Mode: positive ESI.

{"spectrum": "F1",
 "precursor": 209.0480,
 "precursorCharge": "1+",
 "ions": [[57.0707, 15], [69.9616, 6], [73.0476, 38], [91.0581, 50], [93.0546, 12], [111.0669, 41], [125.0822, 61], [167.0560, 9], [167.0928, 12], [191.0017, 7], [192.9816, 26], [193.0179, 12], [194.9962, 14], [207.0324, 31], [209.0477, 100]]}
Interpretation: Likely metal adduct ion. A better scan would help confirm this. Estimated probability 0.95. RT 0.0 min.

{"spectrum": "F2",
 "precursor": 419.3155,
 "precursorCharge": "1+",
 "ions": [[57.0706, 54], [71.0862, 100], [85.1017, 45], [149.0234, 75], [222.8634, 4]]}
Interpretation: Ion C26H43O4+, likely [M+H]+ of C26H42O4; structure open. Likely class: Benzene and substituted derivatives. Estimated probability 0.98. RT 0.1 min.
Structure candidates for C26H42O4 [M+H]+, most likely first: Diisononyl phthalate, CC(C)CCCCCCOC(=O)c1ccccc1C(=O)OCCCCCCC(C)C 30%; Bis(3,5,5-trimethylhexyl) phthalate, CC(CCOC(=O)c1ccccc1C(=O)OCCC(C)CC(C)(C)C)CC(C)(C)C 5%; bis(2,4-dimethylheptyl) benzene-1,2-dicarboxylate, CCCC(C)CC(C)COC(=O)c1ccccc1C(=O)OCC(C)CC(C)CCC 3%; not listed 62%
Peaks: m/z 57.0706 C4H9+; m/z 71.0862 C5H11+; m/z 85.1017 C6H13+; m/z 149.0234 C8H5O3+

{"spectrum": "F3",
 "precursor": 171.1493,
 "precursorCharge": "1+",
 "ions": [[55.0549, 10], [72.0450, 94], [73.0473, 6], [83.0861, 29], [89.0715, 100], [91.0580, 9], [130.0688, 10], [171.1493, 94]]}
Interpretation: Ion C9H19N2O+, likely [M+H]+ of C9H18N2O; structure open. Estimated probability 0.89. RT 0.1 min.
Structure candidates for C9H18N2O [M+H]+, most likely first: 3-Cyclohexyl-1,1-dimethylurea, CN(C)C(=O)NC1CCCCC1 14%; not listed 86%
Peaks: m/z 55.0549 C4H7+ (C5H12N2O lost); m/z 72.0450 C3H6NO+ (C6H13N lost); m/z 83.0861 C6H11+ (C3H8N2O lost); m/z 89.0715 C3H9N2O+ (C6H10 lost); m/z 171.1493 precursor

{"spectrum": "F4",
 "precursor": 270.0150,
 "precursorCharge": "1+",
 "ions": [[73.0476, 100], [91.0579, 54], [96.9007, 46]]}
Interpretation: Likely siloxane background ion. Estimated probability 0.95. RT 0.1 min.

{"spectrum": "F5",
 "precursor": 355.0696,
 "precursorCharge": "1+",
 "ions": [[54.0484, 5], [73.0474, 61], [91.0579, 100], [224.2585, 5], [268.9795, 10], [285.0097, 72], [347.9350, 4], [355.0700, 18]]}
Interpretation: Likely siloxane background ion. Estimated probability 0.95. RT 0.1 min.

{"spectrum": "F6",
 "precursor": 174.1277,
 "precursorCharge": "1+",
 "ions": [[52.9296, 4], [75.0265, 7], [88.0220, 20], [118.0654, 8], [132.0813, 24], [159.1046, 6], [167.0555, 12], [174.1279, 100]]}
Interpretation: [M+H]+ of C12H15N; a weak lead is 2,2,4-Trimethyl-1,2-dihydroquinoline, CC1=CC(C)(C)Nc2ccccc21 or something close to it. RT 0.1 min.

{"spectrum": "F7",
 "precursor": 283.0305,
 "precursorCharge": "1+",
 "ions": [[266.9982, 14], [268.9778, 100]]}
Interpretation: Likely inorganic or metal-containing ion. Estimated probability 0.80. RT 0.1 min.

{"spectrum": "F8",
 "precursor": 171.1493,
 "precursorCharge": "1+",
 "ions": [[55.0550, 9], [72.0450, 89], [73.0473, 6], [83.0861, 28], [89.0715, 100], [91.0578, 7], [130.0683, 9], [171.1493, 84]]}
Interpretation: Ion C9H19N2O+, likely [M+H]+ of C9H18N2O; structure open. Estimated probability 0.89. RT 0.1 min.
Structure candidates for C9H18N2O [M+H]+, most likely first: 3-Cyclohexyl-1,1-dimethylurea, CN(C)C(=O)NC1CCCCC1 14%; not listed 86%
Peaks: m/z 55.0550 C4H7+ (C5H12N2O lost); m/z 72.0450 C3H6NO+ (C6H13N lost); m/z 83.0861 C6H11+ (C3H8N2O lost); m/z 89.0715 C3H9N2O+ (C6H10 lost); m/z 171.1493 precursor

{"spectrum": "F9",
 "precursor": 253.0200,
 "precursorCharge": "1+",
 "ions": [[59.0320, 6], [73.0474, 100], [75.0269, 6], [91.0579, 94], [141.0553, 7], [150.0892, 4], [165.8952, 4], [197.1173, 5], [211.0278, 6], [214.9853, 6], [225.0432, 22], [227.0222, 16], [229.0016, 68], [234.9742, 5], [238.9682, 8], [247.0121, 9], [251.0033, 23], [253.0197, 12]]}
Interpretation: Reads as iron adduct ion (FeC7H17O4S+). Estimated probability 0.92. RT 0.1 min.

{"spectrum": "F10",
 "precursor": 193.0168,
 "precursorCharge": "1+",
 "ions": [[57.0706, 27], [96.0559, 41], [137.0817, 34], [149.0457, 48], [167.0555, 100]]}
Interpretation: Likely siloxane background ion. Estimated probability 0.95. RT 0.2 min.

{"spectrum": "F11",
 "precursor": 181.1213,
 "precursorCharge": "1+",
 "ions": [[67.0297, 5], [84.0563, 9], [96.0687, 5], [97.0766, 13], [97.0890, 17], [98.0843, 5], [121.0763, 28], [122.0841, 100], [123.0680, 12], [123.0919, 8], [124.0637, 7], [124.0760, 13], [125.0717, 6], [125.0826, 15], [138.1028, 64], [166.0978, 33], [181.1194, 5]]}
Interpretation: Fragments with one fitting formula: 166.0978 C8H12N3O+, 138.1028 C7H12N3+, 125.0826 C5H9N4+, 124.0760 C7H10NO+, 123.0919 C7H11N2+, 121.0763 C7H9N2+, 84.0563 C3H6N3+. RT 0.2 min.

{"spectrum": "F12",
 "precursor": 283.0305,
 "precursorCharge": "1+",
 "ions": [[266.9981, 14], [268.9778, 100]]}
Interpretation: Likely inorganic or metal-containing ion. Estimated probability 0.80. RT 0.2 min.

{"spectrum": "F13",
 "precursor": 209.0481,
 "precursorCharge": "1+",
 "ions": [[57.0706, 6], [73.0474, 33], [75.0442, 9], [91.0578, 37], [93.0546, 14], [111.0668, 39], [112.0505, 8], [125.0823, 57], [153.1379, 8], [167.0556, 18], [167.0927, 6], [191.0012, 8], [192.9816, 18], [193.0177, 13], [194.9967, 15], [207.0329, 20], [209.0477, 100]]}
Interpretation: Likely metal adduct ion. Estimated probability 0.97. RT 0.2 min.

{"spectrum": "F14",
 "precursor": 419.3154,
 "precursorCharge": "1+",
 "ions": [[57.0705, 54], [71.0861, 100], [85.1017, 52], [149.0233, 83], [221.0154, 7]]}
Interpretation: Ion C26H43O4+, likely [M+H]+ of C26H42O4; structure open. Likely class: Benzene and substituted derivatives. Estimated probability 0.98. RT 0.2 min.
Structure candidates for C26H42O4 [M+H]+, most likely first: Diisononyl phthalate, CC(C)CCCCCCOC(=O)c1ccccc1C(=O)OCCCCCCC(C)C 30%; Bis(3,5,5-trimethylhexyl) phthalate, CC(CCOC(=O)c1ccccc1C(=O)OCCC(C)CC(C)(C)C)CC(C)(C)C 5%; bis(2,4-dimethylheptyl) benzene-1,2-dicarboxylate, CCCC(C)CC(C)COC(=O)c1ccccc1C(=O)OCC(C)CC(C)CCC 3%; not listed 62%
Peaks: m/z 57.0705 C4H9+; m/z 71.0861 C5H11+; m/z 85.1017 C6H13+; m/z 149.0233 C8H5O3+

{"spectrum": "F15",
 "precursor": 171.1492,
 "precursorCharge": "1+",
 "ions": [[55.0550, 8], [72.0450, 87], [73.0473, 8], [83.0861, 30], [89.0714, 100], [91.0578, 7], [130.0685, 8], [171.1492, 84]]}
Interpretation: Ion C9H19N2O+, likely [M+H]+ of C9H18N2O; structure open. Estimated probability 0.89. RT 0.2 min.
Structure candidates for C9H18N2O [M+H]+, most likely first: 3-Cyclohexyl-1,1-dimethylurea, CN(C)C(=O)NC1CCCCC1 14%; not listed 86%
Peaks: m/z 55.0550 C4H7+ (C5H12N2O lost); m/z 72.0450 C3H6NO+ (C6H13N lost); m/z 83.0861 C6H11+ (C3H8N2O lost); m/z 89.0714 C3H9N2O+ (C6H10 lost); m/z 171.1492 precursor

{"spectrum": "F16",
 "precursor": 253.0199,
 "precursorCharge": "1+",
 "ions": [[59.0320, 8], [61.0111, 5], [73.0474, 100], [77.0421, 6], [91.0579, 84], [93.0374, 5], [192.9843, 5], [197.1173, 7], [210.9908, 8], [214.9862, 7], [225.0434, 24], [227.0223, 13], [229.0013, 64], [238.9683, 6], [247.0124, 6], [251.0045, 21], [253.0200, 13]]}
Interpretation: Reads as iron adduct ion (FeC7H17O4S+). Estimated probability 0.92. RT 0.2 min.

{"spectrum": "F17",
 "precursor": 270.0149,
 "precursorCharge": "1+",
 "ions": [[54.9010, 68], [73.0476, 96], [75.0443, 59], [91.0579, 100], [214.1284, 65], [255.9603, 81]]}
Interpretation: Likely siloxane background ion. A better scan would help confirm this. Estimated probability 0.93. RT 0.2 min.

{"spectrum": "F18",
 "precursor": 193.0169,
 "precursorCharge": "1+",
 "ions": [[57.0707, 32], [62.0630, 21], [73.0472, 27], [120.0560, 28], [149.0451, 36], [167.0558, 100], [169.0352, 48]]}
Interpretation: Likely siloxane background ion. Estimated probability 0.95. RT 0.3 min.

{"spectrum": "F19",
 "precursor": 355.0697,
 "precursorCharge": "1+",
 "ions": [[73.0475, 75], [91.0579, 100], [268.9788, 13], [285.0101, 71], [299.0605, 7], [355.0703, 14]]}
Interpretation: Likely siloxane background ion. Estimated probability 0.95. RT 0.3 min.

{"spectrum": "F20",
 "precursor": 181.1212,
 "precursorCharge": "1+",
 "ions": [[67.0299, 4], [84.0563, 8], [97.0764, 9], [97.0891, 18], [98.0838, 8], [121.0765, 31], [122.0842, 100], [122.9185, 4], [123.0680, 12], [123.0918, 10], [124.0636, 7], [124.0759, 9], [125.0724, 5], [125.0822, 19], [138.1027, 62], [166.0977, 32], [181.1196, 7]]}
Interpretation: Fragments with one fitting formula: 166.0977 C8H12N3O+, 138.1027 C7H12N3+, 125.0822 C5H9N4+, 124.0759 C7H10NO+, 123.0918 C7H11N2+, 121.0765 C7H9N2+, 84.0563 C3H6N3+. RT 0.3 min.

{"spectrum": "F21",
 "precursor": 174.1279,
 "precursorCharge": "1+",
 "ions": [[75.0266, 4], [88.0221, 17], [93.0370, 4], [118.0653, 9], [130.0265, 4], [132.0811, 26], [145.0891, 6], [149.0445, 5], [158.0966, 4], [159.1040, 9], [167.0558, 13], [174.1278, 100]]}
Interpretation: Likely 2,2,4-Trimethyl-1,2-dihydroquinoline, CC1=CC(C)(C)Nc2ccccc21 or a close isomer (C12H15N, [M+H]+). Estimated probability 0.70. RT 0.3 min.
Structure candidates for C12H15N [M+H]+, most likely first: 2,2,4-Trimethyl-1,2-dihydroquinoline, CC1=CC(C)(C)Nc2ccccc21 41%; not listed 59%
Peaks: m/z 118.0653 C8H8N+ (C4H8 lost); m/z 132.0811 C9H10N+ (C3H6 lost); m/z 145.0891 C10H11N+•; m/z 158.0966 C11H12N+ (CH4 lost); m/z 159.1040 C11H13N+•; m/z 174.1278 precursor

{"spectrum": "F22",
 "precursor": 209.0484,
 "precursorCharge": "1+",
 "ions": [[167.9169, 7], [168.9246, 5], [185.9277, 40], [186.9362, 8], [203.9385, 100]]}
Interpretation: Likely inorganic or metal-containing ion. Estimated probability 0.80. RT 0.3 min.

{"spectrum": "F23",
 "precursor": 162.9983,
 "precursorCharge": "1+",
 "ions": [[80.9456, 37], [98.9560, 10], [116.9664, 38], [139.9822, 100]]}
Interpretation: Likely inorganic or metal-containing ion. Estimated probability 0.80. RT 0.3 min.

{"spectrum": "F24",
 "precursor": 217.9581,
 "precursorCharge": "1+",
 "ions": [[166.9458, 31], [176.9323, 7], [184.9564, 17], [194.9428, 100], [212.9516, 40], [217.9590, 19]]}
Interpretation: Likely inorganic or metal-containing ion. Estimated probability 0.80. RT 0.3 min.

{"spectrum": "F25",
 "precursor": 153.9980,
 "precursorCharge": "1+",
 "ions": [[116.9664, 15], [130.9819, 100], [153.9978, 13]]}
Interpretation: Likely inorganic or metal-containing ion. Estimated probability 0.80. RT 0.3 min.

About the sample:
Mass spectrometer: Q Exactive HF
Preparation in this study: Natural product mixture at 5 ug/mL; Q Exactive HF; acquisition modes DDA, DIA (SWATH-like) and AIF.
Run type: standard
Material: mixture of natural product standards
Dose: 5 ug/mL
Method: data-dependent acquisition (DDA), Q Exactive HF
Project: DDA, DIA and AIF comparison of a mixture of Natural Products.
Tags: DDA MS/MS, DIA, AIF, Natural Products
